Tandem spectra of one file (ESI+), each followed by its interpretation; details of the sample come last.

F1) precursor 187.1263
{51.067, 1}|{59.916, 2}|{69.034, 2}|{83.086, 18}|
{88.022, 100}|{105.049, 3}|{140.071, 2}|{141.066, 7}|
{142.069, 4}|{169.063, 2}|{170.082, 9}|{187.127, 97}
By mass alone: 83.086 C6H11+. RT = 13.4 min

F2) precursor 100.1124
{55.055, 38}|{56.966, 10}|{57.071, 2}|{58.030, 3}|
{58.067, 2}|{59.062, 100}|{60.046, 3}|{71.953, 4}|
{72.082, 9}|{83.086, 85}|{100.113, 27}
By mass alone: 83.086 C6H11+. RT = 13.4 min

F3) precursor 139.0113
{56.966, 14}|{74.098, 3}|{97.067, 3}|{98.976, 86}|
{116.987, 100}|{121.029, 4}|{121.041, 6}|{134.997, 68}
Reads as inorganic or metal-containing ion. RT = 13.5 min

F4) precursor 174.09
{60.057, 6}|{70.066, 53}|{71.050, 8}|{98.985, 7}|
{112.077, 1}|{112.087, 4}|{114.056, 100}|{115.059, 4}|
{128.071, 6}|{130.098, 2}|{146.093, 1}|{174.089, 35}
By mass alone: 114.056 C5H8NO2+, 71.050 C4H7O+, 70.066 C4H8N+. Often a marker: 70.066 (proline immonium); isomers are possible. RT = 13.5 min

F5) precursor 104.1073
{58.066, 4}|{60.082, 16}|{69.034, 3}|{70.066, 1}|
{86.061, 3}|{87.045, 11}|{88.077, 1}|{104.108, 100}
Unknown. RT = 13.5 min

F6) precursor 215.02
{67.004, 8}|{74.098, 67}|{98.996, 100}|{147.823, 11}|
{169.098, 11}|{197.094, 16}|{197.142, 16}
No confident match or formula. RT = 13.5 min

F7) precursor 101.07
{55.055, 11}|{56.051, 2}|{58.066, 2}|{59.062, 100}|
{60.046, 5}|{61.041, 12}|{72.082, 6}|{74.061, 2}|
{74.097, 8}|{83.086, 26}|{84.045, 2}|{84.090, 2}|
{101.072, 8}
No confident match or formula. RT = 13.5 min

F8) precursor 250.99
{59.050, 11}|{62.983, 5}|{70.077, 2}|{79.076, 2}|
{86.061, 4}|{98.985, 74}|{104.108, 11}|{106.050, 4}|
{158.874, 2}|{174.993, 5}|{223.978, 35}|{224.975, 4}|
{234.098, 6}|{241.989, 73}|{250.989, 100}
Reads as inorganic or metal-containing ion. RT = 13.6 min

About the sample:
Organism or sample type: Caulobacter_sp
MS platform: Q Exactive
Preparation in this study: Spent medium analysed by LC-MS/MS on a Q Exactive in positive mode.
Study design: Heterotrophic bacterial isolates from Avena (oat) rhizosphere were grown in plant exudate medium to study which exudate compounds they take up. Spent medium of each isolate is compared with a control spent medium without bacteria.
Material: spent medium
Strain: URHA0033
Method: Q Exactive, positive mode, LC-MS/MS
Treatment: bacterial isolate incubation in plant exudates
Dataset: Avena isolates exudates uptake
Repository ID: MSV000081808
